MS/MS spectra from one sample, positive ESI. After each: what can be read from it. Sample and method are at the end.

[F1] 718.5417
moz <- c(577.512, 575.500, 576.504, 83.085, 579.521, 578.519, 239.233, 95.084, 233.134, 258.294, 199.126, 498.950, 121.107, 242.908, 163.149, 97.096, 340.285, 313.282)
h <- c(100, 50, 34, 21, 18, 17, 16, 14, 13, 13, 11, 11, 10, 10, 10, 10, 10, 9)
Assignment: Ion formula probably C39H77NO8P+. Class: Glycerophospholipids. Estimated probability 0.87. Eluted at 517 s.
Fragment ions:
  340.285 C20H38NO3+
  233.134 C18H17+
  163.149 C12H19+
  95.084 C7H11+
  83.085 C6H11+

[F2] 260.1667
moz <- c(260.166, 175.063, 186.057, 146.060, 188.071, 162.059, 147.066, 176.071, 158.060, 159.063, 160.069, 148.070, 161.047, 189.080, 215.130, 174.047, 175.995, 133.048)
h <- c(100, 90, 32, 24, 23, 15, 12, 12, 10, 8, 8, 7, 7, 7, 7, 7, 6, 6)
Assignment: Tentatively 2-heptyl-3-hydroxy-4(1H)-Quinolone, CCCCCCCc1nc2ccccc2c(O)c1O (C16H21NO2, [M+H]+). Estimated probability 0.51. Eluted at 473 s.
Possible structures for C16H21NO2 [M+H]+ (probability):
  51% 2-heptyl-3-hydroxy-4(1H)-Quinolone, CCCCCCCc1nc2ccccc2c(O)c1O
  49% other
Fragment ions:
  260.166 C16H22NO2+ (precursor)
  188.071 C11H10NO2+ loss of C5H12
  176.071 C10H10NO2+ loss of C6H12
  158.060 C10H8NO+
  146.060 C9H8NO+

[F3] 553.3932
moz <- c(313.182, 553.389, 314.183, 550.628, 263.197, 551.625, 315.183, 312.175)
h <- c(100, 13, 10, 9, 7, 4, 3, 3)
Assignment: C30H58NaO5S+; most likely C30H58O5S as [M+Na]+. No structure assigned. Estimated probability 0.70. Eluted at 461 s.
Possible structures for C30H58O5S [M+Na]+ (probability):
  37% Didodecyl 3,3'-sulphinylbispropionate, CCCCCCCCCCCCOC(=O)CC[S+]([O-])CCC(=O)OCCCCCCCCCCCC
  63% other
Fragment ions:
  553.389 C30H58NaO5S+ (precursor)
  263.197 C15H28NaO2+

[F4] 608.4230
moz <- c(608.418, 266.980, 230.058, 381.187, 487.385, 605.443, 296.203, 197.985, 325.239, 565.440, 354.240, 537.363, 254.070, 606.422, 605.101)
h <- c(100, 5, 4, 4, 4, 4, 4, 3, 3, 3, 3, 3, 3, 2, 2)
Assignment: Ion formula probably C36H60NNaO3P+. This ion alone may not settle the call. Eluted at 484 s.

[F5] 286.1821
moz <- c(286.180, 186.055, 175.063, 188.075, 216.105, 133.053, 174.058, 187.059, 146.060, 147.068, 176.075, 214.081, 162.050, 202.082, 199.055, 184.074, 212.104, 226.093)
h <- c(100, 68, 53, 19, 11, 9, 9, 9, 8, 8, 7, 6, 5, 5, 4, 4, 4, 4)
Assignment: C18H24NO2+; most likely C18H23NO2 as [M+H]+. No structure assigned. Estimated probability 0.80. Eluted at 463 s.
Possible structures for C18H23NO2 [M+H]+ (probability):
  21% 1-hydroxy-2-(non-1-en-1-yl)quinolin-4-one, CCCCCCCC=Cc1cc(=O)c2ccccc2n1O
  16% 1-hydroxy-2-[(E)-non-2-enyl]quinolin-4-one, CCCCCCC=CCc1cc(=O)c2ccccc2n1O
  63% other
Fragment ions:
  286.180 C18H24NO2+ (precursor)
  186.055 C11H8NO2+
  184.074 C12H10NO+
  146.060 C9H8NO+

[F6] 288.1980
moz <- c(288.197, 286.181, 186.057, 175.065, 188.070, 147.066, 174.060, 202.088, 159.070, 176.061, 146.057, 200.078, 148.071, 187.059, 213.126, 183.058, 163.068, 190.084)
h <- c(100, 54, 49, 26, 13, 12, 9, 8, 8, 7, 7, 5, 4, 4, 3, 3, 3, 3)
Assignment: Composition C18H26NO2+; not identified further. Eluted at 506 s.

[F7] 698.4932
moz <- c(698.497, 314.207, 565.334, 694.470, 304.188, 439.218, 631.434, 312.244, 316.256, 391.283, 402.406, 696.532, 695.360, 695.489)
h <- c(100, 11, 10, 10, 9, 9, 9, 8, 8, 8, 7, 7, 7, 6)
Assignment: Ion formula probably C42H69NO5P+. This ion alone may not settle the call. Eluted at 457 s.

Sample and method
Organism or sample type: Pseudomonas aeruginosa
Mass spectrometer: microTOF LC
Extract: ethyl acetate/methanol
Genotype: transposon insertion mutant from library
Strain: PA14
Project: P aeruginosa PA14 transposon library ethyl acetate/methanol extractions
